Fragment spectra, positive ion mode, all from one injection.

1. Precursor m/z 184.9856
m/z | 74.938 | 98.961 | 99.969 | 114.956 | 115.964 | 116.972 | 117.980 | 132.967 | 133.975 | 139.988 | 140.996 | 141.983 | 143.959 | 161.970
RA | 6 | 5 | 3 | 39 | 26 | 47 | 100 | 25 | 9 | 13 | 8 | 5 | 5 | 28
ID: Reads as inorganic or metal-containing ion. Confidence 0.80. tR 6.3 min.

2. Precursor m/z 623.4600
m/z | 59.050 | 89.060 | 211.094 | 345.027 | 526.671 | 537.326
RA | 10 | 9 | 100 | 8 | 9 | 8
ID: Tentative composition C38H64NaO5+. Another ion of the same compound would help confirm this. Confidence 0.74. tR 6.4 min.
Peaks:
m/z 211.094 C9H16NaO4+
m/z 59.050 C3H7O+

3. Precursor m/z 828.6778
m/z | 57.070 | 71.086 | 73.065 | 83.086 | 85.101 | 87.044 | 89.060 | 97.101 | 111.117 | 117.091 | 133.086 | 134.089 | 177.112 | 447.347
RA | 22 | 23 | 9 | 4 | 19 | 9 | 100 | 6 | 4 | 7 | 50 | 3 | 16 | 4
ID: Tentative composition C44H94NO12+. Confidence 0.69. tR 6.6 min.
Candidates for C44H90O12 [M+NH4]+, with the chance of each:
CCCCCCCCCCCCCCCCCCCCCCOCCOCCOCCOCCOCCOCCOCCOCCOCCOCCOCCO (in silico), p=0.17
something else, p=0.83
Peaks:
m/z 447.347 C28H47O4+
m/z 117.091 C6H13O2+
m/z 97.101 C7H13+
m/z 87.044 C4H7O2+
m/z 85.101 C6H13+
m/z 73.065 C4H9O+
m/z 71.086 C5H11+
m/z 57.070 C4H9+

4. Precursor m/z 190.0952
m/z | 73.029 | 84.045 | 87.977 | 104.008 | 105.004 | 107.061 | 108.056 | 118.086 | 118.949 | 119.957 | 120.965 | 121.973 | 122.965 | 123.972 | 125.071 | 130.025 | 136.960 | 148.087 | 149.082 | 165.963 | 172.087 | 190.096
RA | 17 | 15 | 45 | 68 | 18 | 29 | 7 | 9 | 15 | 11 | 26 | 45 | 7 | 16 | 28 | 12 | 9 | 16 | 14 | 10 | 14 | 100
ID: Fragments with one fitting formula: 118.086 C5H12NO2+, 84.045 C4H6NO+. No confident formula. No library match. tR 6.4 min.

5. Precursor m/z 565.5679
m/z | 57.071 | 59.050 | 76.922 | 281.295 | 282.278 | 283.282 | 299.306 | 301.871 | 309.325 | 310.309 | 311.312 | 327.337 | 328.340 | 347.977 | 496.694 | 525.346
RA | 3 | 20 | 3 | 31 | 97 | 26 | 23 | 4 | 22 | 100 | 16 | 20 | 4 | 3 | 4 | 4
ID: Likely N-[2-(hexadecanoylamino)ethyl]octadecanamide, CCCCCCCCCCCCCCCCCC(=O)NCCNC(=O)CCCCCCCCCCCCCCC or a close isomer (C36H72N2O2, [M+H]+). Confidence 0.73. tR 6.4 min.
Candidates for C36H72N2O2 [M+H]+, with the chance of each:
N-[2-(hexadecanoylamino)ethyl]octadecanamide, CCCCCCCCCCCCCCCCCC(=O)NCCNC(=O)CCCCCCCCCCCCCCC, p=0.73
something else, p=0.27
Peaks:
m/z 327.337 C20H43N2O+
m/z 310.309 C20H40NO+
m/z 309.325 C20H41N2+
m/z 299.306 C18H39N2O+
m/z 282.278 C18H36NO+
m/z 281.295 C18H37N2+
m/z 59.050 C3H7O+

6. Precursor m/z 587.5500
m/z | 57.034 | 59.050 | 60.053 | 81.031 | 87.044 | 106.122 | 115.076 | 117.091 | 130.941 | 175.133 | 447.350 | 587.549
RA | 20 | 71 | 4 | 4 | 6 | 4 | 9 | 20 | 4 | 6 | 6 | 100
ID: Likely N-[2-(hexadecanoylamino)ethyl]octadecanamide, CCCCCCCCCCCCCCCCCC(=O)NCCNC(=O)CCCCCCCCCCCCCCC or a close isomer (C36H72N2O2, [M+Na]+). Another ion of the same compound would help confirm this. Confidence 0.71. tR 6.4 min.
Peaks:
m/z 587.549 C36H72N2NaO2+ (precursor)
m/z 117.091 C6H13O2+
m/z 115.076 C6H11O2+
m/z 87.044 C4H7O2+
m/z 81.031 C3H6NaO+
m/z 59.050 C3H7O+
m/z 57.034 C3H5O+

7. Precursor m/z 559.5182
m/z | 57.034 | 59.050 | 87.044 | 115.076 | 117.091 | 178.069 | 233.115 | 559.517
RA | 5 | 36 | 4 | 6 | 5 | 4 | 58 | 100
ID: Tentative composition C36H67N2O2+. This scan alone may not settle the call. tR 6.4 min.

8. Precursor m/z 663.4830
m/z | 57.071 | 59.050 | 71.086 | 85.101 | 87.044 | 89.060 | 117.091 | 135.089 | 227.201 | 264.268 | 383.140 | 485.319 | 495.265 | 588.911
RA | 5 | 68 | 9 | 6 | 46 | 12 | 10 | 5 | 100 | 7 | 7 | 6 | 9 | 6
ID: Fragments with one fitting formula: 89.060 C4H9O2+, 87.044 C4H7O2+, 85.101 C6H13+, 71.086 C5H11+, 59.050 C3H7O+. No confident formula. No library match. tR 6.4 min.

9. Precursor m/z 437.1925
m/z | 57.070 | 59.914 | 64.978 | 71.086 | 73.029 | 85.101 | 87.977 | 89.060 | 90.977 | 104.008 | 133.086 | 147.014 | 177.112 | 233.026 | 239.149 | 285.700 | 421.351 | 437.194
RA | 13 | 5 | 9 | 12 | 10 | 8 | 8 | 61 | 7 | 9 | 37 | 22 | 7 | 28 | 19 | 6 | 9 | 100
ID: Fragments with one fitting formula: 89.060 C4H9O2+, 85.101 C6H13+, 73.029 C3H5O2+, 71.086 C5H11+, 57.070 C4H9+. No confident formula. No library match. tR 6.6 min.

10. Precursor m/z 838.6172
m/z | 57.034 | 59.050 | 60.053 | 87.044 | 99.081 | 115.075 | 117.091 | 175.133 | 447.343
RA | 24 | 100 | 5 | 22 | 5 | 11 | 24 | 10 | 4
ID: Fragments with one fitting formula: 87.044 C4H7O2+, 59.050 C3H7O+, 57.034 C3H5O+. No confident formula. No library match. tR 6.5 min.

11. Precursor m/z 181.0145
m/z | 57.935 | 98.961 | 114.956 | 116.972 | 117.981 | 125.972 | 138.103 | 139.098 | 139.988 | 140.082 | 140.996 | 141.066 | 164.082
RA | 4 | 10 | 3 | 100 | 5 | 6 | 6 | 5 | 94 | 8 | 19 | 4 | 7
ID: Probably not a sample metabolite as such: nickel adduct ion, NiC6H9N3+. Confidence 0.54. tR 6.5 min.

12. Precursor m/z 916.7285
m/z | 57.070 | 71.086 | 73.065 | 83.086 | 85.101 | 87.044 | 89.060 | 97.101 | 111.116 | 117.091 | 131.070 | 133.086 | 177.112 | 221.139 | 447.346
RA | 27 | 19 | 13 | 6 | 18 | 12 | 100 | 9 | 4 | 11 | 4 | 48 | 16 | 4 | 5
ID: Fragments with one fitting formula: 97.101 C7H13+, 89.060 C4H9O2+, 87.044 C4H7O2+, 85.101 C6H13+, 83.086 C6H11+, 71.086 C5H11+, 57.070 C4H9+. No confident formula. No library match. tR 6.6 min.

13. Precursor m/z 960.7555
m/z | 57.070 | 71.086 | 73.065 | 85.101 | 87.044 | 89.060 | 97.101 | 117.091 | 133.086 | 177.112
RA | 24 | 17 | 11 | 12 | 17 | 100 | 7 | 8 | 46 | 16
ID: Likely formula C50H102O15 ([M+NH4]+, ion C50H106NO15+). Confidence 0.89. tR 6.6 min.
Candidates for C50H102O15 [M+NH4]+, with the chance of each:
CCCCCCCCCCCCCCCCCCCCCCOCCOCCOCCOCCOCCOCCOCCOCCOCCOCCOCCOCCOCCOCCO (in silico), p=0.15
something else, p=0.85
Peaks:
m/z 177.112 C8H17O4+
m/z 133.086 C6H13O3+
m/z 117.091 C6H13O2+
m/z 97.101 C7H13+
m/z 89.060 C4H9O2+
m/z 87.044 C4H7O2+
m/z 85.101 C6H13+
m/z 73.065 C4H9O+
m/z 71.086 C5H11+
m/z 57.070 C4H9+

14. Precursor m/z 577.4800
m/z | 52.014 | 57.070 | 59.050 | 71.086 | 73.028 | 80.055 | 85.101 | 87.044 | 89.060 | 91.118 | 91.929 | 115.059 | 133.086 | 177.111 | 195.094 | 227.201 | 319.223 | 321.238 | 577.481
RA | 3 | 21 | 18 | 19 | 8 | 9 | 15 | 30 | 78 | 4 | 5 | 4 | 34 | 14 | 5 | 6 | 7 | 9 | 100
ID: Fragments with one fitting formula: 89.060 C4H9O2+, 87.044 C4H7O2+, 85.101 C6H13+, 73.028 C3H5O2+, 71.086 C5H11+, 59.050 C3H7O+, 57.070 C4H9+. Formula candidates: C31H65N2O7+ (80% of fragment height). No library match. tR 6.5 min.

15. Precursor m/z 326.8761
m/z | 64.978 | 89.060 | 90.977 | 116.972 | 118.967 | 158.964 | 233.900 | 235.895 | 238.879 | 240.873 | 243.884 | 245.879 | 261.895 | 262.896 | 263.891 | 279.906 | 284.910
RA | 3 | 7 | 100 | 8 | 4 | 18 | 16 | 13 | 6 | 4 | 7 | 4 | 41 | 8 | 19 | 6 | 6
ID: Reads as inorganic or metal-containing ion. Confidence 0.80. tR 6.5 min.

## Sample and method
Organism or sample type: Homo sapiens
Acquired on: Q Exactive
Sample metadata: material: oral cavity swab; time: day 3; extract: ethanol-water (9:1); method: C18 reverse phase, positive ESI, Q Exactive
Accession: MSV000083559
